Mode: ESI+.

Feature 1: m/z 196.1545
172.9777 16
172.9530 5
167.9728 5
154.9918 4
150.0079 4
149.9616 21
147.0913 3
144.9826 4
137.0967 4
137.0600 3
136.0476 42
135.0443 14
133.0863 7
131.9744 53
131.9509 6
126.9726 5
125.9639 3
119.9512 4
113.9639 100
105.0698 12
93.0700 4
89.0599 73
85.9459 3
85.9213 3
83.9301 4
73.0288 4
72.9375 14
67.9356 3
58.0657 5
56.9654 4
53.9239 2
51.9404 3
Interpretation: Likely formula C8H18O4 ([M+NH4]+, ion C8H22NO4+). Some main peaks are unassigned, so the spectrum may be mixed. RT = 3.0 min

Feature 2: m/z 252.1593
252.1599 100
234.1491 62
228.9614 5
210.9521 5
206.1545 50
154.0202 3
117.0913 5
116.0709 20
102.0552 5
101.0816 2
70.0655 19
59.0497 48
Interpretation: Likely formula C14H21NO3 ([M+H]+, ion C14H22NO3+). A better scan would help confirm this. Confidence 0.76. RT = 3.0 min.
Assigned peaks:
  59.0497 = C3H7O+
  70.0655 = C4H8N+
  102.0552 = C4H8NO2+
  116.0709 = C5H10NO2+
  117.0913 = C6H13O2+
  206.1545 = C13H20NO+ loss of CH2O2
  234.1491 = C14H20NO2+ loss of H2O
  252.1599 = precursor

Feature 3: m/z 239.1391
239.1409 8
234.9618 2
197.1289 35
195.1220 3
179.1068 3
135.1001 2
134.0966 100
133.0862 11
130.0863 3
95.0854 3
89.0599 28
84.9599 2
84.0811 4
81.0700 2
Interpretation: Best ion formula, uncertain: C12H19N2O3+. Confidence 0.72. RT = 3.0 min.
Possible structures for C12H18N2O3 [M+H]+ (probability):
  CC(=O)NC(CCCCn1cccc1)C(=O)O (in silico) (17%)
  not listed (83%)
Assigned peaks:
  84.0811 = C5H10N+
  134.0966 = C9H12N+
  197.1289 = C10H17N2O2+ loss of C2H2O
  239.1409 = precursor

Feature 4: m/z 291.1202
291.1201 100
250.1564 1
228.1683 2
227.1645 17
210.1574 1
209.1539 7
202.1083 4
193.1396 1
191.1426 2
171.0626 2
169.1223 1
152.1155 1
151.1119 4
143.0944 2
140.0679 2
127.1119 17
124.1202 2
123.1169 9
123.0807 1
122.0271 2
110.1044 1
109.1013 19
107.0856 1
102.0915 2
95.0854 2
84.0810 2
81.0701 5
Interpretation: Fragments with one fitting formula: 151.1119 C10H15O+, 127.1119 C8H15O+, 123.1169 C9H15+, 123.0807 C8H11O+, 109.1013 C8H13+, 107.0856 C8H11+, 102.0915 C5H12NO+, 95.0854 C7H11+, 84.0810 C5H10N+, 81.0701 C6H9+. RT = 3.0 min

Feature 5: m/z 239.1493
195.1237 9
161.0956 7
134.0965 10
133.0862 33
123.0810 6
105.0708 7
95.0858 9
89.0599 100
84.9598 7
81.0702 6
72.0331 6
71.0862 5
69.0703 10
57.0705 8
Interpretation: Likely pentaethylene glycol, OCCOCCOCCOCCOCCO (C10H22O6, [M+H]+). Confidence 0.73. RT = 3.1 min.
Possible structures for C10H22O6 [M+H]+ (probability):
  pentaethylene glycol, OCCOCCOCCOCCOCCO (73%)
  not listed (27%)
Assigned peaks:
  57.0705 = C4H9+
  69.0703 = C5H9+
  71.0862 = C5H11+
  81.0702 = C6H9+
  89.0599 = C4H9O2+ from *CCOCCO
  95.0858 = C7H11+
  105.0708 = C8H9+
  123.0810 = C8H11O+
  133.0862 = C6H13O3+ from *CCOCCOCCO
  195.1237 = C8H19O5+ loss of C2H4O

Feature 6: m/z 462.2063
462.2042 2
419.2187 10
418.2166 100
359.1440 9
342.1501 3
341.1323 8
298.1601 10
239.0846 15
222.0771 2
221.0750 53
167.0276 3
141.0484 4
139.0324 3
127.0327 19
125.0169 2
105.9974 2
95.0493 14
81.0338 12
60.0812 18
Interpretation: Mass differences fit CO2 to 418.2166. Fragments with one fitting formula: 95.0493 C6H7O+, 81.0338 C5H5O+, 60.0812 C3H10N+. Candidate ion formulas, none certain: C23H32N3O5S+, score 0.34. RT = 3.1 min

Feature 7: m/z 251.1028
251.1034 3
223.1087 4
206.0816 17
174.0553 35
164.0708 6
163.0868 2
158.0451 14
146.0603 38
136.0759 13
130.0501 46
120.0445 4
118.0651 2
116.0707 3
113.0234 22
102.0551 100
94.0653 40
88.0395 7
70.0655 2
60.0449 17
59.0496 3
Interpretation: [M+H]+ of C12H14N2O4; a weak lead is methyl 4-(2-aminophenyl)-2-formamido-4-oxobutanoate, COC(=O)C(CC(=O)c1ccccc1N)NC=O or something close to it. Confidence 0.51. RT = 3.1 min.
Possible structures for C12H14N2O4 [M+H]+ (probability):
  methyl 4-(2-aminophenyl)-2-formamido-4-oxobutanoate, COC(=O)C(CC(=O)c1ccccc1N)NC=O (34%)
  not listed (66%)
Assigned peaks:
  60.0449 = C2H6NO+
  88.0395 = C3H6NO2+
  94.0653 = C6H8N+
  102.0551 = C4H8NO2+
  113.0234 = C5H5O3+
  130.0501 = C5H8NO3+
  136.0759 = C8H10NO+
  146.0603 = C9H8NO+
  158.0451 = C6H8NO4+ loss of C6H7N
  164.0708 = C9H10NO2+ loss of C3H5NO2
  174.0553 = C10H8NO2+ loss of C2H7NO2
  206.0816 = C11H12NO3+ loss of CH3NO
  223.1087 = C11H15N2O3+ loss of CO
  251.1034 = precursor

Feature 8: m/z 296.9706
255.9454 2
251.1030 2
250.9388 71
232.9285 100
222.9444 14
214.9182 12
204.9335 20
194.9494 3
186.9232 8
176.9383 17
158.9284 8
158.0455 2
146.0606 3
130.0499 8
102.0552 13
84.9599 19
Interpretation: Reads as inorganic or metal-containing ion. Confidence 0.80. RT = 3.1 min

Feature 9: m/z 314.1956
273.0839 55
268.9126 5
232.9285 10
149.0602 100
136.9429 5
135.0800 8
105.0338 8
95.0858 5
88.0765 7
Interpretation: Fragments with one fitting formula: 95.0858 C7H11+, 88.0765 C4H10NO+. RT = 3.1 min

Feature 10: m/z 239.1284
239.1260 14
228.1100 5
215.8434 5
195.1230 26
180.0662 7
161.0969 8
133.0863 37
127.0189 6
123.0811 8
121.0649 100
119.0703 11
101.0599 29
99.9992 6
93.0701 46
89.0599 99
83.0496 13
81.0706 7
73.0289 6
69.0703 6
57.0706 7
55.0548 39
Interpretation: Likely formula C13H18O4 ([M+H]+, ion C13H19O4+). Confidence 0.80. RT = 3.1 min.
Assigned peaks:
  55.0548 = C4H7+
  57.0706 = C4H9+
  69.0703 = C5H9+
  73.0289 = C3H5O2+
  81.0706 = C6H9+
  83.0496 = C5H7O+
  89.0599 = C4H9O2+
  93.0701 = C7H9+
  101.0599 = C5H9O2+
  119.0703 = C5H11O3+
  121.0649 = C8H9O+
  123.0811 = C8H11O+
  133.0863 = C6H13O3+
  161.0969 = C11H13O+ loss of C2H6O3
  239.1260 = precursor

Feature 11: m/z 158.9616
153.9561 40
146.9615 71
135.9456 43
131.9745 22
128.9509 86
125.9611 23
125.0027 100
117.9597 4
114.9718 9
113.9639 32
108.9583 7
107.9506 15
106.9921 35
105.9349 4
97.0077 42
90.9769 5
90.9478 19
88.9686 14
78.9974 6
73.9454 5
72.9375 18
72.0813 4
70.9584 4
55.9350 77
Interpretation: Reads as inorganic or metal-containing ion. Confidence 0.80. RT = 3.1 min

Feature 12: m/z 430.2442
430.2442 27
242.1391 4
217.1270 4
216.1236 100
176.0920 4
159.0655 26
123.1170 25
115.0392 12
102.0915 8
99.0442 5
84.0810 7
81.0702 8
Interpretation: Likely COC(=O)CCC(=O)OCCN1C(C)(C)CC(OC(=O)CCC(=O)OC)CC1(C)C (C21H35NO8, [M+H]+). Likely class: Carboxylic acids and derivatives. Confidence 0.78. RT = 3.1 min.
Possible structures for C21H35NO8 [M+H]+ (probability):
  COC(=O)CCC(=O)OCCN1C(C)(C)CC(OC(=O)CCC(=O)OC)CC1(C)C (78%)
  not listed (22%)
Assigned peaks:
  81.0702 = C6H9+
  84.0810 = C5H10N+ tetrahydropyridinium (piperidine type)
  99.0442 = C5H7O2+
  102.0915 = C5H12NO+
  115.0392 = C5H7O3+ from *C(=O)CCC(=O)OC
  123.1170 = C9H15+
  159.0655 = C7H11O4+ from *CCOC(=O)CCC(=O)OC
  176.0920 = C7H14NO4+
  216.1236 = C10H18NO4+
  242.1391 = C12H20NO4+
  430.2442 = precursor

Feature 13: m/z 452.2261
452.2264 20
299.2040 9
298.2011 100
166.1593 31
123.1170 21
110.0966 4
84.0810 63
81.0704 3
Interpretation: [M+Na]+ of C21H35NO8; best candidate, uncertain: COC(=O)CCC(=O)OCCN1C(C)(C)CC(OC(=O)CCC(=O)OC)CC1(C)C. Confidence 0.52. RT = 3.1 min.
Possible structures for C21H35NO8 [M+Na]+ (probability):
  COC(=O)CCC(=O)OCCN1C(C)(C)CC(OC(=O)CCC(=O)OC)CC1(C)C (52%)
  not listed (48%)
Assigned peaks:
  84.0810 = C5H10N+
  123.1170 = C9H15+
  166.1593 = C11H20N+
  298.2011 = C16H28NO4+
  452.2264 = precursor

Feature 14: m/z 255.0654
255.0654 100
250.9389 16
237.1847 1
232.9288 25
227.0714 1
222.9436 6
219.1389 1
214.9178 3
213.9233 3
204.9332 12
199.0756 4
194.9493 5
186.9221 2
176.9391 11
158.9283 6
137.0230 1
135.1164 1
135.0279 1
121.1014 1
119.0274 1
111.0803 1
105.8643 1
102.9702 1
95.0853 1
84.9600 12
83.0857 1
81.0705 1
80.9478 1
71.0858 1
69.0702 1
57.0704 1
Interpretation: Reads as inorganic or metal-containing ion. Confidence 0.80. RT = 3.1 min

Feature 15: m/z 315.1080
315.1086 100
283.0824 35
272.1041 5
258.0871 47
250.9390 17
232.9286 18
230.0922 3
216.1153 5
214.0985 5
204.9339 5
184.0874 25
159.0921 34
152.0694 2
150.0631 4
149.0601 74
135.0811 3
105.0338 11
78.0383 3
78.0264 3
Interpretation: Likely formula C15H14N4O4 ([M+H]+, ion C15H15N4O4+). A better scan would help confirm this. Confidence 0.83. RT = 3.1 min.
Assigned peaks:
  105.0338 = C7H5O+
  135.0811 = C9H11O+
  149.0601 = C9H9O2+
  159.0921 = C10H11N2+
  184.0874 = C11H10N3+
  214.0985 = C12H12N3O+
  230.0922 = C12H12N3O2+ loss of C3H3NO2
  258.0871 = C13H12N3O3+ loss of C2H3NO
  272.1041 = C14H14N3O3+ loss of HNCO
  283.0824 = C14H11N4O3+ loss of CH4O
  315.1086 = precursor

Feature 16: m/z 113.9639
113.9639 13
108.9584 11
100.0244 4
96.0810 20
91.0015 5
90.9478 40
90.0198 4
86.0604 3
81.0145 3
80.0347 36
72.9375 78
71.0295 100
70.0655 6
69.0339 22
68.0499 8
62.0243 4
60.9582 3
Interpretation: Probably not a sample metabolite as such: iron adduct ion, FeC2H4NO+. A better scan would help confirm this. Confidence 0.95. RT = 3.2 min
